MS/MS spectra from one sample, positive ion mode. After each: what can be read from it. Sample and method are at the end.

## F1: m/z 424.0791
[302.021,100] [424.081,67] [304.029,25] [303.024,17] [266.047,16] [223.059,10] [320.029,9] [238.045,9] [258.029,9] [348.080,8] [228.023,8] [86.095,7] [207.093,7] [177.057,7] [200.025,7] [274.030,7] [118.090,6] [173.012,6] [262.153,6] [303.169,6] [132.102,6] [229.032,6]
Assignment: Tentatively CCOC(=O)c1c(COCC(=O)O)nc(CO)c(C(=O)O)c1-c1ccccc1Cl or a related isomer (C19H18ClNO8, [M+H]+). Class: Benzene and substituted derivatives. A better scan would help confirm this. (p = 0.51). RT 3.7 min.
Ranked candidates for C19H18ClNO8 [M+H]+: 0.22 CCOC(=O)c1c(COCC(=O)O)nc(CO)c(C(=O)O)c1-c1ccccc1Cl; 0.03 CCOC(=O)c1c(COCC(=O)O)nc(C)c(C(=O)O)c1-c1c(O)cccc1Cl (in silico); 0.75 none of these

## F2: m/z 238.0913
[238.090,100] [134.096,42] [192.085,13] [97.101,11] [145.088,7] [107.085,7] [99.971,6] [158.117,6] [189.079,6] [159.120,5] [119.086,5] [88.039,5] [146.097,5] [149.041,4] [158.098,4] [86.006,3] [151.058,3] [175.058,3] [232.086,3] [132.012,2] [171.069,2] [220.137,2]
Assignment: Mass differences fit CH2O2 to 192.085. Fragments with one fitting formula: 119.086 C9H11+, 97.101 C7H13+, 88.039 C3H6NO2+. RT 3.8 min.

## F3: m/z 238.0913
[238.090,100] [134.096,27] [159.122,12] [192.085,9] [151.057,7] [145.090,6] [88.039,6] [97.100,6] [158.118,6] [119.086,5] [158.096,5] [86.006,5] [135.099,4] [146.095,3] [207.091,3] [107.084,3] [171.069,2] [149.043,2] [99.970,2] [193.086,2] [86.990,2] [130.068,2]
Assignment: Mass differences fit CH2O2 to 192.085. Fragments with one fitting formula: 134.096 C9H12N+, 119.086 C9H11+. RT 3.8 min.

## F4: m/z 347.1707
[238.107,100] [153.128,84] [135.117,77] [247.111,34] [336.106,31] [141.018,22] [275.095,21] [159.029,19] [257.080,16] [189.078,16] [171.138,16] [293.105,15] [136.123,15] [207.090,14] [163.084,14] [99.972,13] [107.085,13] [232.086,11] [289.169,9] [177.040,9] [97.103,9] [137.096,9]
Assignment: Mass differences fit C6H8O6 to 171.138. Ion formula probably C16H27O8+. RT 3.8 min.

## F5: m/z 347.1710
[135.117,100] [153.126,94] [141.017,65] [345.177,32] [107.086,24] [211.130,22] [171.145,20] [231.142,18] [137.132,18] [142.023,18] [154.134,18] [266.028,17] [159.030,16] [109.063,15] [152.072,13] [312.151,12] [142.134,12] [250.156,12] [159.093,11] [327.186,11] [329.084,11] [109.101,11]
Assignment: Ion formula probably C16H27O8+. Some main peaks are unassigned, so the spectrum may be mixed. RT 3.8 min.

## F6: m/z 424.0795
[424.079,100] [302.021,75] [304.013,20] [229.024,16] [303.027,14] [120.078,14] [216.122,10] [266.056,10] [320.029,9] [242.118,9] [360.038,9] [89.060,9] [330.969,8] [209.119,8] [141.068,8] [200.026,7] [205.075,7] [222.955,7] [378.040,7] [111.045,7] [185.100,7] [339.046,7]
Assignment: Ion formula probably C19H19ClNO8+. Class: Benzene and substituted derivatives. (p = 0.65). RT 3.8 min.
Ranked candidates for C19H18ClNO8 [M+H]+: 0.08 CCOC(=O)c1c(COCC(=O)O)nc(C)c(C(=O)O)c1-c1ccc(O)cc1Cl (in silico); 0.06 CCOC(=O)c1c(COCC(=O)O)nc(C)c(C(=O)O)c1-c1c(O)cccc1Cl (in silico); 0.06 CCOC(=O)c1c(COCC(=O)O)nc(CO)c(C(=O)O)c1-c1ccccc1Cl; 0.80 none of these

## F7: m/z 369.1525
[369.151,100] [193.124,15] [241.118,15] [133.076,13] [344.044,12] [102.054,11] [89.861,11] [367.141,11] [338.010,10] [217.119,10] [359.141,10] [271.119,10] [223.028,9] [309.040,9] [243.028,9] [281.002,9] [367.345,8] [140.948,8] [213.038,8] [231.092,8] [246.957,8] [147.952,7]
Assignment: Ion formula probably C16H26NaO8+. A better scan would help confirm this. RT 3.8 min.

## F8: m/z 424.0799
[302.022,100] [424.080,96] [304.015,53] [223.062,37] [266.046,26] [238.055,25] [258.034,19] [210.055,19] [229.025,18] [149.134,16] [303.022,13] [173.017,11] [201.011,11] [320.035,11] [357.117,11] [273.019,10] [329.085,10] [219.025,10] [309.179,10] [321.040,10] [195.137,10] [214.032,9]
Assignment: Tentatively CCOC(=O)c1c(COCC(=O)O)nc(CO)c(C(=O)O)c1-c1ccccc1Cl or a related isomer (C19H18ClNO8, [M+H]+). Class: Benzene and substituted derivatives. A better scan would help confirm this. (p = 0.52). RT 3.8 min.
Ranked candidates for C19H18ClNO8 [M+H]+: 0.22 CCOC(=O)c1c(COCC(=O)O)nc(CO)c(C(=O)O)c1-c1ccccc1Cl; 0.03 CCOC(=O)c1c(COCC(=O)O)nc(C)c(C(=O)O)c1-c1c(O)cccc1Cl (in silico); 0.75 none of these

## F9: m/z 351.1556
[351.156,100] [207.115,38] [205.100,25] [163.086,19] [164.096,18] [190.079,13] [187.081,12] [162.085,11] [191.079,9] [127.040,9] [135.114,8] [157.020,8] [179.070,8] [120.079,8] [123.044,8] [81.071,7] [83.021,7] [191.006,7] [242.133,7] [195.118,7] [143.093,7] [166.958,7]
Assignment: Ion formula probably C17H23N2O6+. A better scan would help confirm this. RT 3.8 min.

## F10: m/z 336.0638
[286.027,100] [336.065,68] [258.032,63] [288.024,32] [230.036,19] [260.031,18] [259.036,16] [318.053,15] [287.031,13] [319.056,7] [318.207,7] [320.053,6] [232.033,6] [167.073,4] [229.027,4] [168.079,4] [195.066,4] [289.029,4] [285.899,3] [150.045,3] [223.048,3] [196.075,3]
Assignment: Mass differences fit H2O to 318.053. Tentatively COC(=O)c1c(C)nc(CO)c(C(=O)O)c1-c1ccccc1Cl or a related isomer (C16H14ClNO5, [M+H]+). Class: Benzene and substituted derivatives. (p = 0.52). RT 3.8 min.
Ranked candidates for C16H14ClNO5 [M+H]+: 0.47 COC(=O)c1c(C)nc(CO)c(C(=O)O)c1-c1ccccc1Cl; 0.06 COC(=O)c1c(CO)nc(C)c(C(=O)O)c1-c1ccccc1Cl (in silico); 0.47 none of these

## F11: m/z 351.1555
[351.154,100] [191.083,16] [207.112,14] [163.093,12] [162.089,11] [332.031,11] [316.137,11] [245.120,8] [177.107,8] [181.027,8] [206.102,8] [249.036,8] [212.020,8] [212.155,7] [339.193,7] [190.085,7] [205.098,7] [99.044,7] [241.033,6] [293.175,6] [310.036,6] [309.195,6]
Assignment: Mass differences fit C6H10O4 to 205.098. Ion formula probably C17H23N2O6+. A better scan would help confirm this. RT 3.8 min.

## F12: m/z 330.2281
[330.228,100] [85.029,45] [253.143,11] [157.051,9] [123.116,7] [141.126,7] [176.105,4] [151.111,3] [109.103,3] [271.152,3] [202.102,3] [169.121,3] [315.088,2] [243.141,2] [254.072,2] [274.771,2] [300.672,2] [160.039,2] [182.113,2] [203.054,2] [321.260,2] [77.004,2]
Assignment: Ion formula probably C17H32NO5+. Class: Fatty Acyls. (p = 0.90). RT 3.9 min.

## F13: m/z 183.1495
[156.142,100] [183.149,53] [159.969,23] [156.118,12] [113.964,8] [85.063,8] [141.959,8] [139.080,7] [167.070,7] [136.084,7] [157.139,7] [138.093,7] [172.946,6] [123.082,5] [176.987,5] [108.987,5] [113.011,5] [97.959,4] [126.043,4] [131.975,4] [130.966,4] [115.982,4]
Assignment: The ion is C10H19N2O+. A better scan would help confirm this. Some main peaks are unassigned, so the spectrum may be mixed. RT 3.9 min.

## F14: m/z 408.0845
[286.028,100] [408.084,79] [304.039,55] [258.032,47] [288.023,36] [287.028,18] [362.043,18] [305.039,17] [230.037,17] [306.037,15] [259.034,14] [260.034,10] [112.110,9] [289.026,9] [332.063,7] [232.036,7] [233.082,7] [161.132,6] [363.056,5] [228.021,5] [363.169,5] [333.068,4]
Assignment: Mass differences fit C2H6O to 362.043. Tentatively CCOC(=O)c1c(COCC(=O)O)nc(C)c(C(=O)O)c1-c1ccccc1Cl or a related isomer (C19H18ClNO7, [M+H]+). Class: Benzene and substituted derivatives. (p = 0.51). RT 4.0 min.
Ranked candidates for C19H18ClNO7 [M+H]+: 0.41 CCOC(=O)c1c(COCC(=O)O)nc(C)c(C(=O)O)c1-c1ccccc1Cl; 0.59 none of these

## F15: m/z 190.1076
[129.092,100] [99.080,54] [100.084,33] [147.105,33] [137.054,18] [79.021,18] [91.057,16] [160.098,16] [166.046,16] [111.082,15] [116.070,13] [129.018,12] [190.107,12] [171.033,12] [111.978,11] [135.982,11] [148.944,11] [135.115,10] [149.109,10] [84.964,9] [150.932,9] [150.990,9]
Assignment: Mass differences fit CH2O to 160.098. The ion is C8H16NO4+. Some main peaks are unassigned, so the spectrum may be mixed. RT 4.0 min.

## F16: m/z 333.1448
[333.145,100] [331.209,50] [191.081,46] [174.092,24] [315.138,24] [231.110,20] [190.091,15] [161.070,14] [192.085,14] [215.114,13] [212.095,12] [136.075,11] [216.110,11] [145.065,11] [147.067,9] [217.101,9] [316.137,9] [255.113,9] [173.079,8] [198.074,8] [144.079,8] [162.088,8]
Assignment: The ion is C17H21N2O5+. A better scan would help confirm this. RT 4.0 min.

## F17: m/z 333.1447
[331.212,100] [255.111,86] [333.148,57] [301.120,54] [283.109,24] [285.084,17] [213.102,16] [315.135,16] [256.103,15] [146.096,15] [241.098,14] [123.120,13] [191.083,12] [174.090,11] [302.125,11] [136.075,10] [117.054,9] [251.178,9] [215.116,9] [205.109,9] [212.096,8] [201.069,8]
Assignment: Mass differences fit H2O to 315.135. Fragments with one fitting formula: 117.054 C5H9O3+. RT 4.0 min.

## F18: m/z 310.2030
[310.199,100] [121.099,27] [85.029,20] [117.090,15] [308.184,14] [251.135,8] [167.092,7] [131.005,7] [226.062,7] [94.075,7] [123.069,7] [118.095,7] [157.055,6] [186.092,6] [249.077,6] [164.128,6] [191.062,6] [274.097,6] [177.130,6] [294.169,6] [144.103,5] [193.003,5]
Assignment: Fragments with one fitting formula: 164.128 C7H18NO3+, 144.103 C7H14NO2+, 85.029 C4H5O2+. RT 4.0 min.

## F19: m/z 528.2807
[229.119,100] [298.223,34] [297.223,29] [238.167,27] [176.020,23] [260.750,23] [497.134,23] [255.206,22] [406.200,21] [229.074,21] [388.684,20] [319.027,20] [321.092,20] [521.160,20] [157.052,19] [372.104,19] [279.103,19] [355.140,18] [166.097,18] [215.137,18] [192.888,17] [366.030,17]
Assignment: Not annotated. RT 4.0 min.

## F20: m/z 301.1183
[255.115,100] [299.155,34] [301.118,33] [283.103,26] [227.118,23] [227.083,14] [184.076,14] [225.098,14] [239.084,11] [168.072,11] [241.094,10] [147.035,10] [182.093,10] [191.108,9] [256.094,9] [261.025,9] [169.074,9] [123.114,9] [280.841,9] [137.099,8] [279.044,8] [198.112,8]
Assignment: Mass differences fit C2H2O3 to 227.118. The ion is C16H17N2O4+. RT 4.1 min.

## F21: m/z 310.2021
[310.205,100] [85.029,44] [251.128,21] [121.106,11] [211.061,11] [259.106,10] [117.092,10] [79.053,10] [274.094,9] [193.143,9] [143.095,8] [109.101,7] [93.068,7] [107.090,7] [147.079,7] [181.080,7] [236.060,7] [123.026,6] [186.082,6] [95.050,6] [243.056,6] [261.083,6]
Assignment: Mass differences fit C3H9N to 251.128. Fragments with one fitting formula: 109.101 C8H13+, 85.029 C4H5O2+. Candidate ion formulas, none certain: C17H28NO4+ (22% of fragment height). RT 4.1 min.

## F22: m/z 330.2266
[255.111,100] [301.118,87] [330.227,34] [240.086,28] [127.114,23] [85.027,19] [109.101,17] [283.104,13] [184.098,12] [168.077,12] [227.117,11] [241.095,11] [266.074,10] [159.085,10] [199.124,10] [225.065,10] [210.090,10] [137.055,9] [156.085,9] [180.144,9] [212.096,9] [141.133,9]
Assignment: Ion formula probably C17H32NO5+. A better scan would help confirm this. Some main peaks are unassigned, so the spectrum may be mixed. RT 4.1 min.

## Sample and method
Organism: Homo sapiens
MS platform: maXis 4G
Preparation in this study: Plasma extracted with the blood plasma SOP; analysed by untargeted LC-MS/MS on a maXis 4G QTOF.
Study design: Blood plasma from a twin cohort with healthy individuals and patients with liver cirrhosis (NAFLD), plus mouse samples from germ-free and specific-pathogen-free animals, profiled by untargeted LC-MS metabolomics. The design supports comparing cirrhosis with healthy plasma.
Material: blood plasma
Clinical group: healthy
Data set: Nobel twin study blood plasma
